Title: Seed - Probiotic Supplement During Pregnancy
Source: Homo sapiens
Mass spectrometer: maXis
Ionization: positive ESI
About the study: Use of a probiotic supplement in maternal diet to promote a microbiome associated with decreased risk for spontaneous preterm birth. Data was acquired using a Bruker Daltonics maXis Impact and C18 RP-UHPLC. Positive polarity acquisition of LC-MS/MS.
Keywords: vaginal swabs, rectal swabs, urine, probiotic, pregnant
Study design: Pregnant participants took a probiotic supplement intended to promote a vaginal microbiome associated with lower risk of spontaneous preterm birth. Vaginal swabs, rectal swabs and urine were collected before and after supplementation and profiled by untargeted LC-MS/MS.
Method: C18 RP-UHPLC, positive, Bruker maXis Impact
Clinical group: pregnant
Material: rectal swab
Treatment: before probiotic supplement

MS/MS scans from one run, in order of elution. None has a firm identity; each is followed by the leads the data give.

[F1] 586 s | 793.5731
87.047|19%  99.081|21%(C6H11O+)  108.087|38%  115.076|34%(C6H11O2+)  117.092|100%(C6H13O2+)  137.107|26%
157.124|38%(C9H17O2+)  166.129|12%  175.134|77%(C9H19O3+)  233.175|44%(C12H25O4+)  251.189|12%  467.309|20%(C23H48O7P+)
496.328|13%  525.349|16%
ID: Tentative composition C44H83NaO8P+. Another ion of the same compound would help confirm this. Estimated probability 0.57.

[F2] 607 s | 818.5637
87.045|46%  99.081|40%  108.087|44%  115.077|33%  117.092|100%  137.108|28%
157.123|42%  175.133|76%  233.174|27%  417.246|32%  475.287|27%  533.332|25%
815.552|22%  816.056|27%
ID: Fragments with one fitting formula: 137.108 C8H13N2+, 115.077 C6H11O2+, 87.045 C4H7O2+.

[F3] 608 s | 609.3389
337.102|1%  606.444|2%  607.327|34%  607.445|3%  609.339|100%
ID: Tentative composition C34H50NaO8+. This scan alone may not settle the call.

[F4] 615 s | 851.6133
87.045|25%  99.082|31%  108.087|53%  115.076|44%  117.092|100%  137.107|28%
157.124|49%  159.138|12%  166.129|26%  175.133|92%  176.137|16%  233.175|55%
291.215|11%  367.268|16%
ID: Fragments with one fitting formula: 99.082 C6H11O+, 87.045 C4H7O2+.

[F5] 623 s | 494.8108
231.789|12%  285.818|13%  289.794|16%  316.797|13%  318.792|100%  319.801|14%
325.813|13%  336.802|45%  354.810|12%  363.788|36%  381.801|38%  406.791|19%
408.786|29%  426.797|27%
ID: Likely inorganic or metal-containing ion. Estimated probability 0.80.

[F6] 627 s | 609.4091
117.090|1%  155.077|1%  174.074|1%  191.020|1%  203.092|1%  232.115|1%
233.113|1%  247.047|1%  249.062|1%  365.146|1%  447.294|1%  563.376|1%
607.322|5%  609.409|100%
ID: Likely siloxane background ion. This scan alone may not settle the call. Estimated probability 0.92.

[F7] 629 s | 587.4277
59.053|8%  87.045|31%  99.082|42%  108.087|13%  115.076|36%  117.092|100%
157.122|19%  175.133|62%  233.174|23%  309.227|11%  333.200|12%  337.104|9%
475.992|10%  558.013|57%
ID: Fragments with one fitting formula: 99.082 C6H11O+, 87.045 C4H7O2+.

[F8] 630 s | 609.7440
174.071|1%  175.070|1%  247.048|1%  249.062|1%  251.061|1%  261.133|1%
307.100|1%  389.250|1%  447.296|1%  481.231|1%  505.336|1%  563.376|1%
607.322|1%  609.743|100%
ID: Likely siloxane background ion. This scan alone may not settle the call. Estimated probability 0.92.

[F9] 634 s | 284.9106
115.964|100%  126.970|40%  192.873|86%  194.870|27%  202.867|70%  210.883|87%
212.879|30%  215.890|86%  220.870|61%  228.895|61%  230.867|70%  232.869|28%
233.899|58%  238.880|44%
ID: Likely inorganic or metal-containing ion. Estimated probability 0.80.

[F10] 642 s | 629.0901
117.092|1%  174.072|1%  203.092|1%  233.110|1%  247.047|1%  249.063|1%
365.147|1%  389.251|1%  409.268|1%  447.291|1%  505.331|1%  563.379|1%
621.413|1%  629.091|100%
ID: Likely siloxane background ion. This scan alone may not settle the call. Estimated probability 0.85.

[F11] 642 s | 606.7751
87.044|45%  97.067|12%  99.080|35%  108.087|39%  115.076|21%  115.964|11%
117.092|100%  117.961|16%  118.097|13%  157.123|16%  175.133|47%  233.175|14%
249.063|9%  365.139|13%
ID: Fragments with one fitting formula: 97.067 C6H9O+, 87.044 C4H7O2+.

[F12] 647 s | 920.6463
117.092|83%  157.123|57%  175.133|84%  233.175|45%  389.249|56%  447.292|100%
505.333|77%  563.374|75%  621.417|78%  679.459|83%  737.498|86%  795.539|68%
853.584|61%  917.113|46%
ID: Unassigned.

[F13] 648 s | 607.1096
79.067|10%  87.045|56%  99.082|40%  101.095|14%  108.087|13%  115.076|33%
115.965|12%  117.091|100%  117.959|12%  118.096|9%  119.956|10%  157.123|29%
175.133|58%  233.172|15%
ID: Fragments with one fitting formula: 99.082 C6H11O+, 87.045 C4H7O2+.

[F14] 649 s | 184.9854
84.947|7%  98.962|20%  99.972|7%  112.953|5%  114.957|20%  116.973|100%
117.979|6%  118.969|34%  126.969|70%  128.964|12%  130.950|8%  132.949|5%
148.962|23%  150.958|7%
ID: Likely inorganic or metal-containing ion. Estimated probability 0.80.

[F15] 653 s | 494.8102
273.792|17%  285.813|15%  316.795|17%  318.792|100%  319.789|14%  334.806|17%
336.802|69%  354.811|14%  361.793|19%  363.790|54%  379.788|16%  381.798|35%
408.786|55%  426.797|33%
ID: Likely inorganic or metal-containing ion. Estimated probability 0.80.
